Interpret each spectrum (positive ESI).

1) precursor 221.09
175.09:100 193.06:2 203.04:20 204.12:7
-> Tentative composition C11H13N2O3+. The call may need more than this one scan. Observed at 970 s. Energy setting: 35.

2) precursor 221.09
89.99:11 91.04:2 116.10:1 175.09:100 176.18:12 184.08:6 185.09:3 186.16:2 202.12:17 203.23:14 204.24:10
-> Tentative composition C11H13N2O3+. The call may need more than this one scan. Observed at 958 s. Energy setting: 35.

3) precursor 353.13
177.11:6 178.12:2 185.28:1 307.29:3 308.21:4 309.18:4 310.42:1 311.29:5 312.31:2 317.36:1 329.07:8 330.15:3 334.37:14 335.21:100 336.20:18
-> Tentative composition C16H21N2O7+. The call may need more than this one scan. Observed at 1044 s. Energy setting: 35.

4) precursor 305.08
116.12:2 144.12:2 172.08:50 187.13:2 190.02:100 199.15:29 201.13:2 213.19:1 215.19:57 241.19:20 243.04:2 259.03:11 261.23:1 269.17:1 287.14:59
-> Tentative composition C14H13N2O6+. The call may need more than this one scan. Observed at 1008 s. Energy setting: 35.

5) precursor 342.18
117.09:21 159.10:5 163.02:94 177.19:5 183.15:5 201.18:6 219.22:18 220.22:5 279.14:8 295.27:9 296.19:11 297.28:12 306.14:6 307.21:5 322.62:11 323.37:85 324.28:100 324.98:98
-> Tentative composition C13H28NO9+. The call may need more than this one scan. Observed at 1031 s. Energy setting: 35.

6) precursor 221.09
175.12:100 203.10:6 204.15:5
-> Tentative composition C11H13N2O3+. The call may need more than this one scan. Observed at 963 s. Energy setting: 35.

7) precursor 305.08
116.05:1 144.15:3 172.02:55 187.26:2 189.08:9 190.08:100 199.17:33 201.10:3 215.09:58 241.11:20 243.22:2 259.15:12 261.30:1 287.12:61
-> Tentative composition C14H13N2O6+. The call may need more than this one scan. Observed at 1004 s. Energy setting: 35.

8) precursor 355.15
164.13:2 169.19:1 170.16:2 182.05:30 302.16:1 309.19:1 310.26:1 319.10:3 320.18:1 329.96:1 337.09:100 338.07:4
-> Tentative composition C16H23N2O7+. The call may need more than this one scan. Observed at 951 s. Energy setting: 35.

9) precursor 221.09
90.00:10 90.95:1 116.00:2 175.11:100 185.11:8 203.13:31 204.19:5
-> Tentative composition C11H13N2O3+. The call may need more than this one scan. Observed at 955 s. Energy setting: 35.

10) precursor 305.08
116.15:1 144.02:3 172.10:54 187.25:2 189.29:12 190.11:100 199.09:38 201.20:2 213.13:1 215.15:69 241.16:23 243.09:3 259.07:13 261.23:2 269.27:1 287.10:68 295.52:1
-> Tentative composition C14H13N2O6+. The call may need more than this one scan. Observed at 1002 s. Energy setting: 35.

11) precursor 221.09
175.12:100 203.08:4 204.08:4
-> Tentative composition C11H13N2O3+. The call may need more than this one scan. Observed at 962 s. Energy setting: 35.

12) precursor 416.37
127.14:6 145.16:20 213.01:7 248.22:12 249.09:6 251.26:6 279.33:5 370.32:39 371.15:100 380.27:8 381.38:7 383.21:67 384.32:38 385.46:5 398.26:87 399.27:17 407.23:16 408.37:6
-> Tentative composition C24H50NO4+. The call may need more than this one scan. Observed at 1037 s. Energy setting: 35.

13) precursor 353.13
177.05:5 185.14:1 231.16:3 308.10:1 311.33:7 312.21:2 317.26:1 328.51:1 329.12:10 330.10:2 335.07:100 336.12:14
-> Tentative composition C16H21N2O7+. The call may need more than this one scan. Observed at 1040 s. Energy setting: 35.

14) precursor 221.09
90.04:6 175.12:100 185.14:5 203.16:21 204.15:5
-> Tentative composition C11H13N2O3+. The call may need more than this one scan. Observed at 951 s. Energy setting: 35.

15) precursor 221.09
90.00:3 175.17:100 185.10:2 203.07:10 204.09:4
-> Tentative composition C11H13N2O3+. The call may need more than this one scan. Observed at 949 s. Energy setting: 35.

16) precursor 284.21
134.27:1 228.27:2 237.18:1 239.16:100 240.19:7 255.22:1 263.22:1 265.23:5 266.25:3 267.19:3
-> Tentative composition C12H30NO6+. The call may need more than this one scan. Observed at 1024 s. Energy setting: 35.

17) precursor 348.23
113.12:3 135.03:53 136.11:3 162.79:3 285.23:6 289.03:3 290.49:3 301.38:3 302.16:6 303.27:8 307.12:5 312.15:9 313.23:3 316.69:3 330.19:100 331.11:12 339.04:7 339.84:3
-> Tentative composition C24H30NO+. The call may need more than this one scan. Observed at 1000 s. Energy setting: 35.

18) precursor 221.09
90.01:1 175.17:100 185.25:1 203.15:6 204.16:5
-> Tentative composition C11H13N2O3+. The call may need more than this one scan. Observed at 960 s. Energy setting: 35.

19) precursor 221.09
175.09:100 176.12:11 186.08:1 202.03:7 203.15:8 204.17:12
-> Tentative composition C11H13N2O3+. The call may need more than this one scan. Observed at 965 s. Energy setting: 35.

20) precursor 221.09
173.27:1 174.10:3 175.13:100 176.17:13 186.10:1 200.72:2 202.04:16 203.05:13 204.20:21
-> Tentative composition C11H13N2O3+. The call may need more than this one scan. Observed at 967 s. Energy setting: 35.

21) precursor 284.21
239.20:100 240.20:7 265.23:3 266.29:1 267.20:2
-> Tentative composition C12H30NO6+. The call may need more than this one scan. Observed at 1019 s. Energy setting: 35.

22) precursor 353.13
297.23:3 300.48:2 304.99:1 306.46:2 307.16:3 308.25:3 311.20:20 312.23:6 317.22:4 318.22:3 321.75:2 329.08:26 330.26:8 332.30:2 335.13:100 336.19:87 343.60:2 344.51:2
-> Tentative composition C16H21N2O7+. The call may need more than this one scan. Observed at 1087 s. Energy setting: 35.

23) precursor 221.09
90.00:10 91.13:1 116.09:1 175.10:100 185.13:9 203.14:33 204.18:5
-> Tentative composition C11H13N2O3+. The call may need more than this one scan. Observed at 953 s. Energy setting: 35.

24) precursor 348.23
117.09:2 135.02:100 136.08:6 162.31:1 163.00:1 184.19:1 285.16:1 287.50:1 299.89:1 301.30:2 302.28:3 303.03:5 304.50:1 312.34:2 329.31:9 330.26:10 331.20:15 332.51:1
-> Tentative composition C24H30NO+. The call may need more than this one scan. Confidence 0.55. Observed at 991 s. Energy setting: 35.
Structure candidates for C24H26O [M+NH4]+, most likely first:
  2,4-Bis(1-methyl-1-phenylethyl)phenol, CC(C)(c1ccccc1)c1ccc(O)c(C(C)(C)c2ccccc2)c1: 0.10
  something else: 0.90

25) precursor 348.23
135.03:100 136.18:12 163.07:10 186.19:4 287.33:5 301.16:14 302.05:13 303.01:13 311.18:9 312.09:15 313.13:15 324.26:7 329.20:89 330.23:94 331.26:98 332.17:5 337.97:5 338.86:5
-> Tentative composition C24H30NO+. The call may need more than this one scan. Observed at 997 s. Energy setting: 35.

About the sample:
Listed for the study as a whole: Medicago truncatula, blank sample
Mass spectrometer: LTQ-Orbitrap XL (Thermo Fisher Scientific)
Sample: treatment: 13C-labeled; cultivar: Jemalong A17; tissue: shoot; organism: Medicago truncatula
Dataset: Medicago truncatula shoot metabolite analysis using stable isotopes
